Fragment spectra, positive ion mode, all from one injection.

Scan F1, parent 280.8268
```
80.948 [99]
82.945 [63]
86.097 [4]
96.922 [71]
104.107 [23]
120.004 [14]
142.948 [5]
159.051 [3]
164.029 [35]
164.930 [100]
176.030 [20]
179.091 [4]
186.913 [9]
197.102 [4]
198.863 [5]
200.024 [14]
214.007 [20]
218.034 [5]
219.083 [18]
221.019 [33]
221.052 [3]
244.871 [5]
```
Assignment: Likely inorganic or metal-containing ion. Confidence 0.80. RT = 0.5 min

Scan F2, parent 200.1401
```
69.070 [12] = C5H9+
70.065 [8] = C4H8N+
72.081 [34] = C4H10N+
76.928 [21]
80.948 [7]
82.945 [9]
84.081 [33] = C5H10N+
99.055 [18] = C4H7N2O+
117.955 [7]
118.086 [17] = C5H12NO2+
127.051 [11] = C5H7N2O2+
129.103 [28] = C6H13N2O+
130.087 [7] = C6H12NO2+
135.966 [15]
142.948 [21]
146.129 [6] = C6H16N3O+
153.976 [9]
155.118 [17] = C8H15N2O+
164.930 [49]
183.113 [100] = C9H15N2O2+
184.117 [10]
200.140 [52] = precursor
```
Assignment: Best ion formula, uncertain: C9H18N3O2+. This spectrum alone may not be enough to confirm it. Confidence 0.78. RT = 0.5 min

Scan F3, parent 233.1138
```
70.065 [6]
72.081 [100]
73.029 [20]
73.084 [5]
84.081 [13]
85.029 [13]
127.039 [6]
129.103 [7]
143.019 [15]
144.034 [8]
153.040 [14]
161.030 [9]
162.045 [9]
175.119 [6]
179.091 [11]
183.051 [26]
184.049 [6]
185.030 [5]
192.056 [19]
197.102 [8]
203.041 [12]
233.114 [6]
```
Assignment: By mass alone: 129.103 C6H13N2O+, 127.039 C6H7O3+, 85.029 C4H5O2+, 84.081 C5H10N+, 73.029 C3H5O2+, 72.081 C4H10N+, 70.065 C4H8N+. RT = 0.6 min

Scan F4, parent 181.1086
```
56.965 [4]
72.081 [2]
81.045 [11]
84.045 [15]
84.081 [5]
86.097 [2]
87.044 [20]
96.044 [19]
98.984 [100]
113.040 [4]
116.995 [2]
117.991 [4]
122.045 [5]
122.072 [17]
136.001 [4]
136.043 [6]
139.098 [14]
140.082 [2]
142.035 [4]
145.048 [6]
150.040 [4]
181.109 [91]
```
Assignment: Best ion formula, uncertain: C8H13N4O+. This spectrum alone may not be enough to confirm it. RT = 0.6 min

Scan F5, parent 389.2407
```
70.065 [8] = C4H8N+
72.081 [4] = C4H10N+
84.044 [8] = C4H6NO+
84.081 [59] = C5H10N+
86.097 [70] = C5H12N+
101.107 [6] = C5H13N2+
129.103 [82] = C6H13N2O+
130.050 [7] = C5H8NO3+
132.102 [100] = C6H14NO2+
147.113 [2]
148.061 [2]
187.108 [4] = C8H15N2O3+
197.165 [9] = C11H21N2O+
203.103 [4]
223.071 [5]
238.039 [9]
241.082 [8]
242.186 [6] = C12H24N3O2+
256.049 [7]
258.108 [6] = C10H16N3O5+
349.071 [11]
389.237 [17] = precursor
```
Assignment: Tentatively Lys-Ile-Glu, CCC(C)C(NC(=O)C(N)CCCCN)C(=O)NC(CCC(=O)O)C(=O)O or a related isomer (C17H32N4O6, [M+H]+). Class: Polypeptides. Confidence 0.51. RT = 0.7 min.
Possible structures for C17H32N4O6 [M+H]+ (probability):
  Lys-Ile-Glu, CCC(C)C(NC(=O)C(N)CCCCN)C(=O)NC(CCC(=O)O)C(=O)O: 0.29
  Lys-Leu-Glu, CC(C)CC(NC(=O)C(N)CCCCN)C(=O)NC(CCC(=O)O)C(=O)O: 0.09
  not listed: 0.62

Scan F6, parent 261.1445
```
69.070 [4] = C5H9+
84.044 [1]
86.096 [100] = C5H12N+
87.100 [6]
102.055 [1]
130.050 [3]
132.102 [13] = C6H14NO2+
148.061 [15] = C5H10NO4+
261.144 [8] = precursor
```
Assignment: Likely Leu-Glu, CC(C)CC(N)C(=O)NC(CCC(=O)O)C(=O)O or a close isomer (C11H20N2O5, [M+H]+). Confidence 0.87. RT = 0.7 min.
Possible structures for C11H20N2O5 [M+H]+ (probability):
  Leu-Glu, CC(C)CC(N)C(=O)NC(CCC(=O)O)C(=O)O: 0.87
  not listed: 0.13

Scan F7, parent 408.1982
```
60.045 [5] = C2H6NO+
70.065 [3]
72.081 [3]
84.081 [19] = C5H10N+
86.097 [48] = C5H12N+
100.112 [5] = C6H14N+
128.107 [100] = C7H14NO+
129.103 [21] = C6H13N2O+
129.111 [5]
133.061 [30] = C4H9N2O3+
175.072 [8] = C6H11N2O4+
225.123 [3]
229.119 [8] = C10H17N2O4+
230.139 [6] = C11H20NO4+
246.145 [17] = C10H20N3O4+
253.118 [10]
270.145 [5] = C12H20N3O4+
271.129 [7] = C12H19N2O5+
288.155 [49] = C12H22N3O5+
289.159 [8]
324.156 [6] = C15H22N3O5+
372.176 [6] = C16H26N3O7+
```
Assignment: Likely formula C16H29N3O9 ([M+H]+, ion C16H30N3O9+). Class: Carboxylic acids and derivatives. Confidence 0.89. RT = 1.0 min

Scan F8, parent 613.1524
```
69.034 [2]
97.029 [93] = C5H5O2+
98.032 [4]
136.062 [100] = C5H6N5+
137.059 [2]
137.065 [4]
151.880 [2]
152.057 [9] = C5H6N5O+
161.986 [2]
201.252 [2]
250.094 [4]
262.778 [2]
265.807 [2]
268.104 [4]
292.205 [2]
315.805 [2]
368.933 [2]
381.923 [2]
416.338 [2]
431.152 [2]
462.101 [18]
463.106 [3]
```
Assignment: Likely formula C20H25N10O11P ([M+H]+, ion C20H26N10O11P+). Class: Purine nucleotides. Confidence 0.95. RT = 1.0 min.
Possible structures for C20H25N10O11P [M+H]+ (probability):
  Nc1nc2c(ncn2C2OC(CO)C(OP(=O)(O)OCC3OC(n4cnc5c(N)ncnc54)C(O)C3O)C2O)c(=O)[nH]1: 0.14
  Nc1nc2c(ncn2C2OC(CO)C(O)C2OP(=O)(O)OCC2OC(n3cnc4c(N)ncnc43)C(O)C2O)c(=O)[nH]1: 0.10
  Nc1nc2c(ncn2C2OC(COP(=O)(O)OC3C(CO)OC(n4cnc5c(N)ncnc54)C3O)C(O)C2O)c(=O)[nH]1: 0.08
  not listed: 0.68

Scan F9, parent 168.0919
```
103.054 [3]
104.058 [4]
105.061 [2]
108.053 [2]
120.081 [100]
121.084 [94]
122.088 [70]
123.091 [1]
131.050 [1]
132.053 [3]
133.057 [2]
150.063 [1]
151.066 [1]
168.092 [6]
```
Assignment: Precursor loses CH2O2 to 122.088. RT = 1.0 min

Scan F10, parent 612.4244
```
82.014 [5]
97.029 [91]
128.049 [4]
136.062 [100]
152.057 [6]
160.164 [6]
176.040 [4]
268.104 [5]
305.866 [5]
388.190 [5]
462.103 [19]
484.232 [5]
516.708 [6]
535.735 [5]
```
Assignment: By mass alone: 136.062 C5H6N5+, 97.029 C5H5O2+. Often a marker: 136.062 (protonated adenine); isomers are possible. RT = 1.1 min

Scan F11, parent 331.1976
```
69.070 [4] = C5H9+
70.065 [17] = C4H8N+
72.081 [4]
84.045 [5] = C4H6NO+
84.081 [7] = C5H10N+
86.097 [100] = C5H12N+
87.100 [5]
90.055 [3]
110.072 [5] = C5H8N3+
120.081 [6] = C8H10N+
129.103 [3]
131.118 [16] = C6H15N2O+
148.061 [6] = C5H10NO4+
157.134 [12] = C8H17N2O+
166.087 [3]
184.153 [4]
185.129 [4] = C9H17N2O2+
200.104 [18] = C8H14N3O3+
201.088 [14] = C8H13N2O4+
218.114 [9] = C8H16N3O4+
225.124 [7] = C11H17N2O3+
242.150 [23] = C11H20N3O3+
```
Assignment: Tentatively Leu-Gln-Ala, CC(C)CC(N)C(=O)NC(CCC(N)=O)C(=O)NC(C)C(=O)O or a related isomer (C14H26N4O5, [M+H]+). Confidence 0.50. RT = 1.2 min

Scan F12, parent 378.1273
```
58.908 [4]
70.065 [30] = C4H8N+
84.045 [9] = C4H6NO+
84.081 [17] = C5H10N+
86.097 [29] = C5H12N+
102.055 [5] = C4H8NO2+
110.072 [4] = C5H8N3+
116.071 [5] = C5H10NO2+
129.103 [17] = C6H13N2O+
157.134 [7] = C8H17N2O+
198.245 [5]
201.833 [4]
209.781 [5]
231.075 [23] = C10H12N2NaO3+
249.085 [25] = C10H14N2NaO4+
256.146 [4]
332.030 [5]
378.128 [100] = precursor
```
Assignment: Likely formula C15H21N3O7 ([M+Na]+, ion C15H21N3NaO7+). Class: Polypeptides. Another ion of the same compound would help confirm this. Confidence 0.87. RT = 1.3 min

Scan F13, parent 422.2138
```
70.066 [28] = C4H8N+
84.081 [15] = C5H10N+
86.097 [42] = C5H12N+
110.071 [6] = C5H8N3+
128.107 [100] = C7H14NO+
129.103 [14] = C6H13N2O+
130.050 [36] = C5H8NO3+
136.076 [5] = C8H10NO+
147.077 [96] = C5H11N2O3+
148.081 [5]
164.107 [5] = C10H14NO+
212.129 [6] = C11H18NO3+
230.140 [5] = C11H20NO4+
239.139 [16] = C12H19N2O3+
256.166 [4] = C12H22N3O3+
260.161 [27] = C11H22N3O4+
301.366 [4]
302.171 [71] = C13H24N3O5+
311.175 [6]
324.709 [4]
368.181 [5] = C17H26N3O6+
386.193 [7] = C17H28N3O7+
```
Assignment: Likely formula C17H31N3O9 ([M+H]+, ion C17H32N3O9+). Class: Carboxylic acids and derivatives. Confidence 0.85. RT = 1.4 min.
Possible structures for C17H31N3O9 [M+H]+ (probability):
  CC(C)CC(NC1OC(CO)C(O)C(O)C1O)C(=O)NC(CCC(N)=O)C(=O)O (in silico): 0.12
  not listed: 0.88

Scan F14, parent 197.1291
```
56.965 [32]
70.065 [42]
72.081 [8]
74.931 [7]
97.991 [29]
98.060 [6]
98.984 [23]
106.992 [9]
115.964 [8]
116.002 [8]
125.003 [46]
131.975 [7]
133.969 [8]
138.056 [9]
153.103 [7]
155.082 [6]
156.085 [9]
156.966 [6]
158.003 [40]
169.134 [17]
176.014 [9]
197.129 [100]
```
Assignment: Best ion formula, uncertain: C10H17N2O2+. May be an in-source fragment. Some main peaks are unassigned, so the spectrum may be mixed. RT = 1.7 min

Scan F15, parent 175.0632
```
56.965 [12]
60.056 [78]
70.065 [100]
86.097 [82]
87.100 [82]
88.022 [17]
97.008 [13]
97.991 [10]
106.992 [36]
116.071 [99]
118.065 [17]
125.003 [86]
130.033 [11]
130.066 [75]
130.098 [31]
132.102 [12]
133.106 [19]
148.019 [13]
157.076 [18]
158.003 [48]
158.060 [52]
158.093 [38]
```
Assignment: By mass alone: 130.066 C9H8N+, 118.065 C8H8N+, 86.097 C5H12N+, 70.065 C4H8N+. Often a marker: 130.066 (indole methylene), 86.097 (leucine or isoleucine immonium), 70.065 (proline immonium); isomers are possible. RT = 2.2 min

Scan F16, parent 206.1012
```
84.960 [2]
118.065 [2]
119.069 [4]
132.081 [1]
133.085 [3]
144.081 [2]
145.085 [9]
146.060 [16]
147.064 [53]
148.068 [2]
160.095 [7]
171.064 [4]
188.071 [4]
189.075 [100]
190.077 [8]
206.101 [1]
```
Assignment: Best ion formula, uncertain: C11H13N2O2+. The selected precursor is its M+1 isotope peak. RT = 2.3 min

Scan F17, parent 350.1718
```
58.978 [2]
63.056 [2]
70.065 [32] = C4H8N+
72.081 [12] = C4H10N+
75.056 [2]
84.044 [3]
84.081 [4] = C5H10N+
86.097 [13] = C5H12N+
110.072 [4] = C5H8N3+
116.071 [100] = C5H10NO2+
129.102 [6] = C6H13N2O+
136.076 [56] = C8H10NO+
137.102 [2]
142.007 [2]
143.118 [3]
207.113 [40] = C11H15N2O2+
208.117 [3]
218.097 [2]
235.108 [4]
264.066 [3]
```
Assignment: Likely Ala-Tyr-Pro, CC(N)C(=O)NC(Cc1ccc(O)cc1)C(=O)N1CCCC1C(=O)O or a close isomer (C17H23N3O5, [M+H]+). Class: Carboxylic acids and derivatives. Confidence 0.71. RT = 2.3 min.
Possible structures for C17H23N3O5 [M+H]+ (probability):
  Ala-Tyr-Pro, CC(N)C(=O)NC(Cc1ccc(O)cc1)C(=O)N1CCCC1C(=O)O: 0.71
  not listed: 0.29

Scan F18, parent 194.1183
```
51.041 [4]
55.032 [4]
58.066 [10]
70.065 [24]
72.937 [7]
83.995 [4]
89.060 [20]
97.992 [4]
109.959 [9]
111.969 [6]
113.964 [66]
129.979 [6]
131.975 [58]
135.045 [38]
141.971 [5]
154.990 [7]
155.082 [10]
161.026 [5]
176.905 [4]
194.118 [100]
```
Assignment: Best ion formula, uncertain: C11H16NO2+. RT = 2.3 min

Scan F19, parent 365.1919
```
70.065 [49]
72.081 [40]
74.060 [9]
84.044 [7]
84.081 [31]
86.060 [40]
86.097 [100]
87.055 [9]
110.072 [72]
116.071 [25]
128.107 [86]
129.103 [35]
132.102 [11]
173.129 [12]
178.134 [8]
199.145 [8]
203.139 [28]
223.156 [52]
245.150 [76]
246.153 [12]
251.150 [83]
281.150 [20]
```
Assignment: Precursor loses C6H10O5 to 203.139. By mass alone: 173.129 C8H17N2O2+, 132.102 C6H14NO2+, 129.103 C6H13N2O+, 128.107 C7H14NO+, 116.071 C5H10NO2+, 110.072 C5H8N3+, 87.055 C3H7N2O+, 86.097 C5H12N+, 86.060 C4H8NO+, 84.081 C5H10N+, 84.044 C4H6NO+, 74.060 C3H8NO+, 72.081 C4H10N+, 70.065 C4H8N+. Often a marker: 110.072 (histidine immonium), 86.097 (leucine or isoleucine immonium), 84.081 (lysine or pipecolate immonium); isomers are possible. RT = 2.3 min

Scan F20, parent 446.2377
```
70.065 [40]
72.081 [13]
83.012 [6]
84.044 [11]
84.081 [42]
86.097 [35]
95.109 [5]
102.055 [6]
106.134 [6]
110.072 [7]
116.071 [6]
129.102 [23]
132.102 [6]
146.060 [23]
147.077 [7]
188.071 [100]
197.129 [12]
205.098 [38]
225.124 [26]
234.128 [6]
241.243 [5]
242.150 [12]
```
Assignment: By mass alone: 147.077 C5H11N2O3+, 132.102 C6H14NO2+, 129.102 C6H13N2O+, 116.071 C5H10NO2+, 110.072 C5H8N3+, 102.055 C4H8NO2+, 86.097 C5H12N+, 84.081 C5H10N+, 84.044 C4H6NO+, 72.081 C4H10N+, 70.065 C4H8N+. Often a marker: 86.097 (leucine or isoleucine immonium), 84.081 (lysine or pipecolate immonium), 70.065 (proline immonium); isomers are possible. RT = 2.4 min

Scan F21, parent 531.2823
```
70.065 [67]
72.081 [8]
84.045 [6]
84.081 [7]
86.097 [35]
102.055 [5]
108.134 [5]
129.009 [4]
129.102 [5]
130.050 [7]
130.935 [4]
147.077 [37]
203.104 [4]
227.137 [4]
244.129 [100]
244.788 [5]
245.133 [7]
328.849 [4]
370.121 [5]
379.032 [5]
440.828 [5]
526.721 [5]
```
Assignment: By mass alone: 147.077 C5H11N2O3+, 130.050 C5H8NO3+, 86.097 C5H12N+, 84.081 C5H10N+, 84.045 C4H6NO+, 72.081 C4H10N+, 70.065 C4H8N+. Often a marker: 86.097 (leucine or isoleucine immonium), 70.065 (proline immonium); isomers are possible. RT = 2.5 min

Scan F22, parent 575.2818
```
70.065 [100] = C4H8N+
71.069 [4]
72.081 [4]
84.045 [3]
84.081 [4] = C5H10N+
86.097 [9] = C5H12N+
98.060 [3]
101.071 [3]
120.081 [26] = C8H10N+
129.102 [12] = C6H13N2O+
147.077 [5] = C5H11N2O3+
168.960 [2]
187.108 [10] = C8H15N2O3+
199.063 [2]
217.134 [26] = C13H17N2O+
226.119 [11] = C10H16N3O3+
233.113 [3]
243.897 [3]
245.128 [15] = C14H17N2O2+
331.161 [14] = C13H23N4O6+
428.212 [3]
563.381 [3]
```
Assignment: Tentatively NC(=O)CCC(NC(=O)C1CCCN1C(=O)C1CCCN1C(=O)C(N)Cc1ccccc1)C(=O)NC(CO)C(=O)O or a related isomer (C27H38N6O8, [M+H]+). Class: Polypeptides. Confidence 0.53. RT = 2.6 min.
Possible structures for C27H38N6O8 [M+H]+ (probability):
  NC(=O)CCC(NC(=O)C1CCCN1C(=O)C1CCCN1C(=O)C(N)Cc1ccccc1)C(=O)NC(CO)C(=O)O: 0.42
  not listed: 0.58

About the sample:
Sample origin: Staphylococcus aureus
Acquired on: Q Exactive
Preparation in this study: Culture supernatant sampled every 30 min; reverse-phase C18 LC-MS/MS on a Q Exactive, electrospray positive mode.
This injection: material: culture supernatant; method: C18 reverse phase, positive ESI, Q Exactive; strain: USA300; time: 60 min; medium: RPMI + 10% LB
Data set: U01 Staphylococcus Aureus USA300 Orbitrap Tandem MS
